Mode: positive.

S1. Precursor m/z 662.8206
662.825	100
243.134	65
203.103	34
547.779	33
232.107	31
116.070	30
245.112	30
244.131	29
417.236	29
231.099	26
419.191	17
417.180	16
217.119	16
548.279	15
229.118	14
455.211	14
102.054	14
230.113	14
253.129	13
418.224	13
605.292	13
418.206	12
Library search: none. No formula scored well. Small ions: 116.070 C5H10NO2+, 102.054 C4H8NO2+. Eluted at 4.1 min.

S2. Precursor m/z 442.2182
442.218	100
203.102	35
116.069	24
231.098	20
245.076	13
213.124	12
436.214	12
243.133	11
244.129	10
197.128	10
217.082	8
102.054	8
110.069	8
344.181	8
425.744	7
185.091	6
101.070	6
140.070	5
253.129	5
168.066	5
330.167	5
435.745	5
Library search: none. No formula scored well. Small ions: 116.069 C5H10NO2+, 102.054 C4H8NO2+, 101.070 C4H9N2O+. Eluted at 4.0 min.

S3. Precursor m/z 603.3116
244.129	100
603.312	35	C29H43N6O8+ precursor
197.128	22	C10H17N2O2+
169.133	17	C9H17N2O+
147.076	13	C5H11N2O3+
245.132	12
136.075	12	C8H10NO+
407.191	9
233.128	6
360.191	6
227.101	5
203.102	5
261.123	4
504.244	3
331.161	3
130.048	3
126.053	3
198.131	3
457.244	3
132.100	2
229.155	2
284.124	2
Likely CC(C)C(N)C(=O)N1CCCC1C(=O)NC(Cc1ccc(O)cc1)C(=O)N1CCCC1C(=O)NC(CCC(N)=O)C(=O)O or a close isomer (C29H42N6O8, [M+H]+). Likely class: Polypeptides. Eluted at 3.7 min.
Candidates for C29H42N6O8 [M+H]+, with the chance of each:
CC(C)C(N)C(=O)N1CCCC1C(=O)NC(Cc1ccc(O)cc1)C(=O)N1CCCC1C(=O)NC(CCC(N)=O)C(=O)O, p=0.76
something else, p=0.24

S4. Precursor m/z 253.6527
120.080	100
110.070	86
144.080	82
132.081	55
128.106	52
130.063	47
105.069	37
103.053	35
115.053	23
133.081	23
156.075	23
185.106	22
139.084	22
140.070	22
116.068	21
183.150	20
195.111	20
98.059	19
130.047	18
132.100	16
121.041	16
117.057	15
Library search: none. No formula scored well. Eluted at 3.8 min.

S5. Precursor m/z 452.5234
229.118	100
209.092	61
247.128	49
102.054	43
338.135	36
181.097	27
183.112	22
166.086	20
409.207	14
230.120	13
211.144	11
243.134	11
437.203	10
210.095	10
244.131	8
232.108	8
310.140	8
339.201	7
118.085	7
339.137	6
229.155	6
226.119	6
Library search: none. No formula scored well. Small ions: 118.085 C5H12NO2+, 102.054 C4H8NO2+. Eluted at 3.9 min.

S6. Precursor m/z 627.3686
627.369	100	C29H51N6O9+ precursor
217.118	79
411.259	66
197.128	48	C10H17N2O2+
312.191	41
318.166	37
211.144	27
183.149	24	C10H19N2O+
169.133	23	C9H17N2O+
310.212	16
294.181	14
412.262	13
393.249	12
215.139	11
528.301	11	C24H42N5O8+
199.107	10	C9H15N2O3+
292.201	8
268.165	8
383.263	8
218.121	7
329.182	7
529.300	6
Tentatively CCC(C)C(NC(=O)C1CCCN1C(=O)C(N)C(C)C)C(=O)NC(C(=O)N1CCCC1C(=O)NC(C(=O)O)C(C)O)C(C)O or a related isomer (C29H50N6O9, [M+H]+). Likely class: Polypeptides. Eluted at 4.1 min.
Candidates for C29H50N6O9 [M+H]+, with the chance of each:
CCC(C)C(NC(=O)C1CCCN1C(=O)C(N)C(C)C)C(=O)NC(C(=O)N1CCCC1C(=O)NC(C(=O)O)C(C)O)C(C)O, p=0.38
CC(C)CC(NC(=O)C1CCCN1C(=O)C(N)C(C)C)C(=O)NC(C(=O)N1CCCC1C(=O)NC(C(=O)O)C(C)O)C(C)O (in silico), p=0.04
something else, p=0.58

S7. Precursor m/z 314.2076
155.117	100	C8H15N2O+
201.123	85	C9H17N2O3+
112.111	65	C7H14N+
98.095	47	C6H12N+
169.133	29	C9H17N2O+
141.138	17	C8H17N2+
197.128	15	C10H17N2O2+
202.127	10
156.120	10
183.150	9	C10H19N2O+
118.085	5	C5H12NO2+
113.114	5
102.053	5	C4H8NO2+
129.101	4
110.070	4	C5H8N3+
211.145	4	C11H19N2O2+
154.158	4
120.079	4
170.136	4
130.049	4
217.118	3
144.101	3
Likely formula C15H27N3O4 ([M+H]+, ion C15H28N3O4+). Likely class: Carboxylic acids and derivatives. Eluted at 4.0 min.

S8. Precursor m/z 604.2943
604.297	100	C29H42N5O9+ precursor
261.123	89
116.069	84	C5H10NO2+
326.171	70
227.102	69
489.233	68	C24H33N4O7+
197.128	65	C10H17N2O2+
233.128	61
169.133	60	C9H17N2O+
360.192	56
136.075	55	C8H10NO+
229.117	26	C10H17N2O4+
247.128	24	C10H19N2O5+
441.233	18
490.237	16
243.134	16
201.123	14	C9H17N2O3+
461.238	13
217.134	12	C13H17N2O+
262.126	12
167.081	12	C8H11N2O2+
361.195	12
Likely beta-casochemotide-1, CC(C)C(NC(=O)C1CCCN1C(=O)C(N)Cc1ccc(O)cc1)C(=O)NC(CCC(=O)O)C(=O)N1CCCC1C(=O)O or a close isomer (C29H41N5O9, [M+H]+). Likely class: Polypeptides. Eluted at 4.0 min.
Candidates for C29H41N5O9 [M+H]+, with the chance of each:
beta-casochemotide-1, CC(C)C(NC(=O)C1CCCN1C(=O)C(N)Cc1ccc(O)cc1)C(=O)NC(CCC(=O)O)C(=O)N1CCCC1C(=O)O, p=0.72
something else, p=0.28

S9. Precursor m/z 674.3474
244.129	100
504.244	25
233.128	11
147.076	11	C5H11N2O3+
245.132	10
261.123	7
505.248	6
674.348	5	C32H48N7O9+ precursor
268.165	5
407.192	3
171.113	3
227.103	3
143.117	3
Tentatively CC(N)C(=O)NC(C(=O)N1CCCC1C(=O)NC(Cc1ccc(O)cc1)C(=O)N1CCCC1C(=O)NC(CCC(N)=O)C(=O)O)C(C)C or a related isomer (C32H47N7O9, [M+H]+). Eluted at 4.0 min.
Candidates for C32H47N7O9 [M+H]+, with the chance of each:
CC(N)C(=O)NC(C(=O)N1CCCC1C(=O)NC(Cc1ccc(O)cc1)C(=O)N1CCCC1C(=O)NC(CCC(N)=O)C(=O)O)C(C)C, p=0.51
something else, p=0.49

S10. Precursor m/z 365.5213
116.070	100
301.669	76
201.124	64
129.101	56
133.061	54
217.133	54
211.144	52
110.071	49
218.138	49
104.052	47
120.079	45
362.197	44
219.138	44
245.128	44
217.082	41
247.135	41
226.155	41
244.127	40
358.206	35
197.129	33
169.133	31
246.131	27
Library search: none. No formula scored well. Small ions: 116.070 C5H10NO2+. Eluted at 4.1 min.

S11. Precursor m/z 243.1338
132.101	100	C6H14NO2+
120.080	23
197.129	17	C10H17N2O2+
105.068	12	C8H9+
129.064	11	C5H9N2O2+
103.052	8	C8H7+
133.103	7
144.081	7	C10H10N+
130.049	6	C5H8NO3+
182.084	6
110.070	6
141.064	6	C6H9N2O2+
130.065	5
113.070	5	C5H9N2O+
152.107	4
117.067	3
121.081	3
154.073	3
183.087	3
96.042	3
133.075	3
198.133	2
Likely formula C11H18N2O4 ([M+H]+, ion C11H19N2O4+). Eluted at 3.9 min.
Candidates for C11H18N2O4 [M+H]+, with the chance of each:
Pyroglutamylleucine, CC(C)CC(NC(=O)C1CCC(=O)N1)C(=O)O, p=0.11
CC(C)CC1NC(=O)C(CCC(=O)O)NC1=O, p=0.05
something else, p=0.84

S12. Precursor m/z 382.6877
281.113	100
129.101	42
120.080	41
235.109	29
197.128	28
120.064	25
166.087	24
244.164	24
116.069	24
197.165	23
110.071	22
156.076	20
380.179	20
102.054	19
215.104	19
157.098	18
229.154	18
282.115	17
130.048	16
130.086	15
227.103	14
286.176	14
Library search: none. No formula scored well. Small ions: 120.064 C4H10NO3+, 116.069 C5H10NO2+, 102.054 C4H8NO2+. Eluted at 3.8 min.

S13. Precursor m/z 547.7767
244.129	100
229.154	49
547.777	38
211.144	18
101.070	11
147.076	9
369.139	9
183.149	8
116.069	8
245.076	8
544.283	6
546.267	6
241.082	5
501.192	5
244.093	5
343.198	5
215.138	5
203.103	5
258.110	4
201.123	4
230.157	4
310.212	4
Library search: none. No formula scored well. Small ions: 116.069 C5H10NO2+, 101.070 C4H9N2O+. Eluted at 4.1 min.

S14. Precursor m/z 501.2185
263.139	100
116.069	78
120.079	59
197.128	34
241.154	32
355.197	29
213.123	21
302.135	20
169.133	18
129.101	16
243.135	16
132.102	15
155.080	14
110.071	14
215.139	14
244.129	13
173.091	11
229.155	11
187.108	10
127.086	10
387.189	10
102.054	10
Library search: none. No formula scored well. Small ions: 116.069 C5H10NO2+, 102.054 C4H8NO2+. Eluted at 4.1 min.

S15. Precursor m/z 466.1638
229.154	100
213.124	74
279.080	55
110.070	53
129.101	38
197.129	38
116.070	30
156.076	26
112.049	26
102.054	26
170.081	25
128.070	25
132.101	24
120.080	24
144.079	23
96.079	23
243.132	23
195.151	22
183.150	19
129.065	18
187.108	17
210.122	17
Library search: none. Ranked ion formulas (unconfirmed): C17H28N3O12+ 0.21. Small ions: 116.070 C5H10NO2+, 102.054 C4H8NO2+. Eluted at 3.9 min.

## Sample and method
Species: Photorhabdus or Xenorhabdus
MS platform: impact
Preparation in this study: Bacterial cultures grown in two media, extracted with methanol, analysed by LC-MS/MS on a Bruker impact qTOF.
Run details: material: bacterial culture extract; extract: methanol; method: Bruker impact qTOF LC-MS/MS
Data set: PhotoXeno Thai screen
